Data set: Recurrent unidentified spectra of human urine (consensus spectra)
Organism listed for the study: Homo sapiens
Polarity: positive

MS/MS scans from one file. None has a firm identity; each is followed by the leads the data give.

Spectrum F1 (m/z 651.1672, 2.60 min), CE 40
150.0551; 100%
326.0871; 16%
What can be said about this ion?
Ion formula probably C28H31N2O16+. A better scan would help confirm this. (p = 0.73).
Annotated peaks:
  m/z 150.0551 C8H8NO2+
  m/z 326.0871 C14H16NO8+

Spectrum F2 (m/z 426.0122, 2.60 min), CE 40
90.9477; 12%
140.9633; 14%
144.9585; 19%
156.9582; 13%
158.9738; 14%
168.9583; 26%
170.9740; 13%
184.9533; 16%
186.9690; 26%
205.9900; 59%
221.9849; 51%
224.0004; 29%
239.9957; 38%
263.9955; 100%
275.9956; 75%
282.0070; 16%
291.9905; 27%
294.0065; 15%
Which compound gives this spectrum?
Probably not a sample metabolite as such: iron adduct ion, FeC15H16NO10+. (p = 0.66)

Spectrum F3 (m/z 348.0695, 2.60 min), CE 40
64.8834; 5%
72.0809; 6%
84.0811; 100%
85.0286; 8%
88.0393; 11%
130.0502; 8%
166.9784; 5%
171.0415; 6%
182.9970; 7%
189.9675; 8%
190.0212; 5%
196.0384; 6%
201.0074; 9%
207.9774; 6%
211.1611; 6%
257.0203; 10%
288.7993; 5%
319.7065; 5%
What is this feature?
Ion C14H15NNaO8+, likely [M+Na]+ of C14H15NO8; structure open. A better scan would help confirm this. (p = 0.78).
Annotated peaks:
  m/z 72.0809 C4H10N+
  m/z 84.0811 C5H10N+
  m/z 85.0286 C4H5O2+
  m/z 88.0393 C3H6NO2+
  m/z 130.0502 C5H8NO3+
  m/z 171.0415 C9H8NaO2+

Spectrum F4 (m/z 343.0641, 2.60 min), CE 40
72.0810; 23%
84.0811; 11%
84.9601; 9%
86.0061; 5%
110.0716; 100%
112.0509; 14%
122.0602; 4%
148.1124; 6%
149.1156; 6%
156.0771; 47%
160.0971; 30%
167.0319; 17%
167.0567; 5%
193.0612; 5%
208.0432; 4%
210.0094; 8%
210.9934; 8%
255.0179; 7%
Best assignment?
Mass differences fit C6H8O6 to 167.0319. Fragments with one fitting formula: 156.0771 C6H10N3O2+, 112.0509 C4H6N3O+, 110.0716 C5H8N3+, 84.0811 C5H10N+, 72.0810 C4H10N+. No formula scored well. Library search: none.

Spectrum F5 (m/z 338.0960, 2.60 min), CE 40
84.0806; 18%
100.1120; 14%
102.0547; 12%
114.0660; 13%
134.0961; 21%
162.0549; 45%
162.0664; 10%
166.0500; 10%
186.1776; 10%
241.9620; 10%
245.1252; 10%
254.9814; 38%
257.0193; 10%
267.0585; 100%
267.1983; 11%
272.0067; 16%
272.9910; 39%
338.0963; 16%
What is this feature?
Ion formula probably C18H16N3O2S+. A better scan would help confirm this.

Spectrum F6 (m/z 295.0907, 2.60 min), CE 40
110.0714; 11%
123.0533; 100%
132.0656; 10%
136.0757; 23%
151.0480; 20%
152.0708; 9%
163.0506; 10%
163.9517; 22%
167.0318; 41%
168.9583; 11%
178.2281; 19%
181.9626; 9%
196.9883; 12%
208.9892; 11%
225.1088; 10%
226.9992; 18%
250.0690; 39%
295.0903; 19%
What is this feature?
Ion formula probably C11H16N2NaO6+. Another ion of the same compound would help confirm this. (p = 0.85).
Annotated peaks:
  m/z 123.0533 C4H8N2NaO+
  m/z 132.0656 C5H10NO3+
  m/z 136.0757 C8H10NO+
  m/z 151.0480 C5H8N2NaO2+
  m/z 152.0708 C8H10NO2+
  m/z 163.0506 C8H7N2O2+
  m/z 167.0318 C6H8NaO4+
  m/z 250.0690 C10H13NNaO5+ loss of CH3NO
  m/z 295.0903 C11H16N2NaO6+ precursor

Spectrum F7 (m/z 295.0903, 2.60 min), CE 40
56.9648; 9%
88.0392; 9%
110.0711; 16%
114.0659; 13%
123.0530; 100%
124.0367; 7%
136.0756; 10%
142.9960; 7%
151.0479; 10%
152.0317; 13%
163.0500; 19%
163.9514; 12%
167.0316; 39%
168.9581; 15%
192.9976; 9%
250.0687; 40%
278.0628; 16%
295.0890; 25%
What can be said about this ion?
Ion formula probably C11H16N2NaO6+. Another ion of the same compound would help confirm this. (p = 0.89).
Annotated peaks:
  m/z 88.0392 C3H6NO2+
  m/z 123.0530 C4H8N2NaO+
  m/z 124.0367 C4H7NNaO2+
  m/z 136.0756 C8H10NO+
  m/z 142.9960 C3H4NaO5+
  m/z 151.0479 C5H8N2NaO2+
  m/z 152.0317 C5H7NNaO3+
  m/z 163.0500 C8H7N2O2+
  m/z 167.0316 C6H8NaO4+
  m/z 250.0687 C10H13NNaO5+ loss of CH3NO
  m/z 295.0890 C11H16N2NaO6+ precursor

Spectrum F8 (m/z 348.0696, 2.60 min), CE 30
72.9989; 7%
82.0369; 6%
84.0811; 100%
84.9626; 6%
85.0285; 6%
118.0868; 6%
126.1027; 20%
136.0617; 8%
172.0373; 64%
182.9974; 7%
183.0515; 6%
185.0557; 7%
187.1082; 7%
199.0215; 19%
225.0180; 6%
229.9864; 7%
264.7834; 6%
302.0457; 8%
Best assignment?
Ion C14H15NNaO8+, likely [M+Na]+ of C14H15NO8; structure open. A better scan would help confirm this. (p = 0.78).
Annotated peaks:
  m/z 84.0811 C5H10N+
  m/z 85.0285 C4H5O2+
  m/z 172.0373 C8H7NNaO2+
  m/z 199.0215 C6H8NaO6+
